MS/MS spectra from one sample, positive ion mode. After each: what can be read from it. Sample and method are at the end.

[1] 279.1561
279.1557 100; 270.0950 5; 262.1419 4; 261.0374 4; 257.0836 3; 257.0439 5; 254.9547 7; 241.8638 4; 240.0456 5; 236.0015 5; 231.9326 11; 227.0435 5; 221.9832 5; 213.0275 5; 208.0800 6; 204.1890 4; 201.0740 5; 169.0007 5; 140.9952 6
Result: Best ion formula, uncertain: C14H24NaO4+. Another ion of the same compound would help confirm this. It comes off at 283 s.

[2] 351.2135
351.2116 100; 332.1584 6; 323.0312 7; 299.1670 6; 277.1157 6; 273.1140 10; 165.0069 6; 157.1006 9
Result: Best ion formula, uncertain: C20H31O5+. This scan alone may not settle the call. It comes off at 248 s.

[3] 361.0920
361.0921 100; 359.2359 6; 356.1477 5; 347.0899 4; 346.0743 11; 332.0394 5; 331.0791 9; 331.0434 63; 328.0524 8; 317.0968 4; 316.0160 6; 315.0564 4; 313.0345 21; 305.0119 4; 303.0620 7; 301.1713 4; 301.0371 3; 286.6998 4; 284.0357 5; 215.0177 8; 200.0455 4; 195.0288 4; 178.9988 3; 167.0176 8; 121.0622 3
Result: C18H17O8+; most likely C18H16O8 as [M+H]+. No structure assigned. Likely class: Flavonoids. It comes off at 271 s.
Structure candidates for C18H16O8 [M+H]+, most likely first: 13% Sideritoflavone, COc1c(OC)c(O)c2c(=O)cc(-c3ccc(O)c(O)c3)oc2c1OC | 4% Thymonin, COc1cc(-c2cc(=O)c3c(O)c(O)c(OC)c(OC)c3o2)ccc1O | 4% 5,2',3'-Trihydroxy-3,7,8-trimethoxyflavone, COc1cc(O)c2c(=O)c(OC)c(-c3cccc(O)c3O)oc2c1OC | 79% not listed
Peak formulas, by exact mass: 361.0921 C18H17O8+ precursor | 331.0791 C17H15O7+ (loss of CH2O) | 331.0434 C16H11O8+ (loss of C2H6) | 313.0345 C16H9O7+ (loss of C2H8O) | 215.0177 C8H7O7+ (loss of C10H10O) | 195.0288 C9H7O5+ (loss of C9H10O3) | 167.0176 C4H7O7+ (loss of C14H10O)

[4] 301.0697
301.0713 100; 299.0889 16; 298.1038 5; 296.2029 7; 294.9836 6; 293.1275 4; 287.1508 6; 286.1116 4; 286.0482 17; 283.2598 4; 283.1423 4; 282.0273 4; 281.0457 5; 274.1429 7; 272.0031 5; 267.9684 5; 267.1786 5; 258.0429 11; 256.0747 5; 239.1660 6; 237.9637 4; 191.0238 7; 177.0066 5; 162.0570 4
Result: Best ion formula, uncertain: C16H13O6+. It comes off at 245 s.

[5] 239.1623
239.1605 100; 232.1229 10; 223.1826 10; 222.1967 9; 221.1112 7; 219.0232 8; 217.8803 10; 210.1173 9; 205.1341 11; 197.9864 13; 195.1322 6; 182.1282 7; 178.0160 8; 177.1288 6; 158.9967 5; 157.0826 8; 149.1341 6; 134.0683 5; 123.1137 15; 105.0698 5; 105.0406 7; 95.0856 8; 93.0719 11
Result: Composition C12H24NaO3+; not identified further. Another ion of the same compound would help confirm this. It comes off at 258 s.

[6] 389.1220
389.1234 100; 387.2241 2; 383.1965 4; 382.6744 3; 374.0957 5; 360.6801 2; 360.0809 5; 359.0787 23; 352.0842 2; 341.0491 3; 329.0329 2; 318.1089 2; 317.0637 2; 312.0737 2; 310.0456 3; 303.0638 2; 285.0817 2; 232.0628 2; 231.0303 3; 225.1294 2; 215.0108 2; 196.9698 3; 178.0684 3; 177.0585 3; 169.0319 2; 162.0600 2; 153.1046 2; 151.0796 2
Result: Composition C20H21O8+; not identified further. This scan alone may not settle the call. It comes off at 262 s.

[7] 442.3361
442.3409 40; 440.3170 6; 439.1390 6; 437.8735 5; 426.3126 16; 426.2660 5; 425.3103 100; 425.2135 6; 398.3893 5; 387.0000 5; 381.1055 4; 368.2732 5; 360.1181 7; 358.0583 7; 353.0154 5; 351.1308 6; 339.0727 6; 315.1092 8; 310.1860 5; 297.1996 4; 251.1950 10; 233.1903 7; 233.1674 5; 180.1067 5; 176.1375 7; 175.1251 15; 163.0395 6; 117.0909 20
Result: [M+NH4]+ of C21H44O8; a weak lead is PPG (7), CC(O)COC(C)COC(C)COC(C)COC(C)COC(C)COC(C)CO or something close to it. This scan alone may not settle the call. It comes off at 255 s.
Structure candidates for C21H44O8 [M+NH4]+, most likely first: 27% PPG (7), CC(O)COC(C)COC(C)COC(C)COC(C)COC(C)COC(C)CO | 73% not listed
Peak formulas, by exact mass: 442.3409 C21H48NO8+ precursor | 425.3103 C21H45O8+ (loss of NH3) | 233.1903 C16H25O+ | 117.0909 C6H13O2+

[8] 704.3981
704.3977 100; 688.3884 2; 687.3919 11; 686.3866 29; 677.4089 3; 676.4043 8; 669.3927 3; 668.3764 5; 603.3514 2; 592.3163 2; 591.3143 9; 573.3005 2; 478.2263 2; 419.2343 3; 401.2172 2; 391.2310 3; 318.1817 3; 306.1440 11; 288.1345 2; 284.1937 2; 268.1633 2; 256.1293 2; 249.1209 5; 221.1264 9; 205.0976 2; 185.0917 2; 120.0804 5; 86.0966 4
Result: C34H54N7O9+; most likely C34H53N7O9 as [M+H]+. No structure assigned. It comes off at 267 s.
Peak formulas, by exact mass: 704.3977 C34H54N7O9+ precursor | 686.3866 C34H52N7O8+ (loss of H2O) | 676.4043 C33H54N7O8+ (loss of CO) | 668.3764 C34H50N7O7+ (loss of 2 H2O) | 603.3514 C30H47N6O7+ (loss of C4H7NO2) | 268.1633 C13H22N3O3+ | 221.1264 C12H17N2O2+ | 205.0976 C11H13N2O2+ | 185.0917 C8H13N2O3+ | 120.0804 C8H10N+ | 86.0966 C5H12N+

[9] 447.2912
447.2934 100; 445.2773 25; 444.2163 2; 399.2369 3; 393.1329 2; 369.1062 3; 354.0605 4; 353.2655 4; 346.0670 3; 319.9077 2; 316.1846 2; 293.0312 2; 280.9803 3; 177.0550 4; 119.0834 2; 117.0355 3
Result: Best ion formula, uncertain: C21H44NaO8+. Another ion of the same compound would help confirm this. It comes off at 258 s.

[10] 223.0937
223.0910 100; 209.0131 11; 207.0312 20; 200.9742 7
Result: Reads as siloxane background ion. This scan alone may not settle the call. It comes off at 284 s.

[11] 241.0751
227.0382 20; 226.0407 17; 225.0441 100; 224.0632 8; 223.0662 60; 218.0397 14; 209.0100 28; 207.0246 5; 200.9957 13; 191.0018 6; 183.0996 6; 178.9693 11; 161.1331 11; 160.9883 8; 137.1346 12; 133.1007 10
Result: Reads as siloxane background ion. This scan alone may not settle the call. It comes off at 286 s.

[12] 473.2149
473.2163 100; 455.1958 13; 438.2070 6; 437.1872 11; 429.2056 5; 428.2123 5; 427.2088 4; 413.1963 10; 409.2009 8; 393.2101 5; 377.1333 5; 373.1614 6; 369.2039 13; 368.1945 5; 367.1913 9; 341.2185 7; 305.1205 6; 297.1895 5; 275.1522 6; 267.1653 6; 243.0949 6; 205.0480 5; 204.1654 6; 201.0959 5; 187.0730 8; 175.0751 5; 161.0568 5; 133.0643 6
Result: Best ion formula, uncertain: C24H34NaO8+. It comes off at 278 s.
Peak formulas, by exact mass: 473.2163 C24H34NaO8+ precursor | 427.2088 C23H32NaO6+ (loss of CH2O2) | 413.1963 C24H29O6+ (loss of H5NaO2) | 409.2009 C23H30NaO5+ (loss of CH2O2 + H2O) | 367.1913 C23H27O4+ (loss of CH7NaO4) | 297.1895 C13H29O7+ (loss of C11H5NaO) | 175.0751 C11H11O2+ | 161.0568 C8H10NaO2+ | 133.0643 C9H9O+

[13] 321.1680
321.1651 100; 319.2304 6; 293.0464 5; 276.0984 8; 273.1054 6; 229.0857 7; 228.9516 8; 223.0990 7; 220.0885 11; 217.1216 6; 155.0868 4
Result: Best ion formula, uncertain: C16H26NaO5+. Another ion of the same compound would help confirm this. It comes off at 275 s.

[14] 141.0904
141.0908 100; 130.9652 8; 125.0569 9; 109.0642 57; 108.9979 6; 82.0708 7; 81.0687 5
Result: Composition C8H13O2+; not identified further. This scan alone may not settle the call. It comes off at 273 s.
Structure candidates for C8H12O2 [M+H]+, most likely first: 7% methyl (2E)-4-methylhexa-2,5-dienoate, C=CC(C)C=CC(=O)OC | 5% methyl spiro[2.3]hexane-6-carboxylate, COC(=O)C1CCC12CC2 | 88% not listed
Peak formulas, by exact mass: 141.0908 C8H13O2+ precursor | 109.0642 C7H9O+ (loss of CH4O) | 81.0687 C6H9+ (loss of C2H4O2)

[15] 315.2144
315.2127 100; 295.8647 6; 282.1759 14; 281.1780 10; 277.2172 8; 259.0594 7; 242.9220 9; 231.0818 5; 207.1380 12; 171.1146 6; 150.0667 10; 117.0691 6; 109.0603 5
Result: Composition C15H32NaO5+; not identified further. Another ion of the same compound would help confirm this. It comes off at 275 s.

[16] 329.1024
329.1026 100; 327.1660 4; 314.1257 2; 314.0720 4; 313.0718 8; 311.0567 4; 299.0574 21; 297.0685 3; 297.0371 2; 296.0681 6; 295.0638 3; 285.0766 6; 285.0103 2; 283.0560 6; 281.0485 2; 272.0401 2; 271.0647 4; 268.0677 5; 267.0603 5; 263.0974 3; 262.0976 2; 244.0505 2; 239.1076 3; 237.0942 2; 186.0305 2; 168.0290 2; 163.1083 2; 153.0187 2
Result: C18H17O6+; most likely C18H16O6 as [M+H]+. No structure assigned. It comes off at 243 s.

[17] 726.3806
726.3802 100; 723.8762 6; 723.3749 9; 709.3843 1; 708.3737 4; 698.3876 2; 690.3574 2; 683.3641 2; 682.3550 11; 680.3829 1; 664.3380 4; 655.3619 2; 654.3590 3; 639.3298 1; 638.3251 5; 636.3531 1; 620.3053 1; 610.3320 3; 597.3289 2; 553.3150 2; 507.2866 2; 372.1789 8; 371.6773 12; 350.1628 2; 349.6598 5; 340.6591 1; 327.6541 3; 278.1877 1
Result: C34H53N7NaO9+; most likely C34H53N7O9 as [M+Na]+. No structure assigned. It comes off at 267 s.

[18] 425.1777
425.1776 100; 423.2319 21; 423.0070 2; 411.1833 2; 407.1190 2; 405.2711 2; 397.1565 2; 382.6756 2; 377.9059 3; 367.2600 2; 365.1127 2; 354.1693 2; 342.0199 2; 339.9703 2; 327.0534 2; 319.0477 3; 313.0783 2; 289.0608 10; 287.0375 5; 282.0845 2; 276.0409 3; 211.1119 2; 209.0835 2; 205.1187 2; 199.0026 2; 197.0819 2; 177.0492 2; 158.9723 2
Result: Best ion formula, uncertain: C19H30NaO9+. This scan alone may not settle the call. It comes off at 246 s.

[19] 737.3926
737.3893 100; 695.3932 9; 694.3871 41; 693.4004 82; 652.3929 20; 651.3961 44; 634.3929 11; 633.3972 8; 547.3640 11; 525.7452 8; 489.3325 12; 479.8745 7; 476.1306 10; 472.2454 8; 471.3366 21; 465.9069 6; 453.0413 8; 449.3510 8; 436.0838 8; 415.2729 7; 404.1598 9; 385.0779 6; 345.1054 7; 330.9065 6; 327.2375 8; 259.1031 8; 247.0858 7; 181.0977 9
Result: Best ion formula, uncertain: C43H53N4O7+. This scan alone may not settle the call. It comes off at 283 s.
Peak formulas, by exact mass: 737.3893 C43H53N4O7+ precursor | 694.3871 C42H52N3O6+ (loss of HNCO) | 693.4004 C42H53N4O5+ (loss of CO2) | 436.0838 C26H14NO6+ | 415.2729 C28H35N2O+ | 345.1054 C17H17N2O6+ | 327.2375 C16H31N4O3+ | 259.1031 C9H15N4O5+ | 247.0858 C16H11N2O+ | 181.0977 C9H13N2O2+

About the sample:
Source: Citrus sinensis
Instrument: maXis 4G
Study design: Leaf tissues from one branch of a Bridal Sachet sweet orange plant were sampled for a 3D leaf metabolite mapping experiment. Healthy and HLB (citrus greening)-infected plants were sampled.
Run details: extract: ethanol (100%); material: leaf
Title: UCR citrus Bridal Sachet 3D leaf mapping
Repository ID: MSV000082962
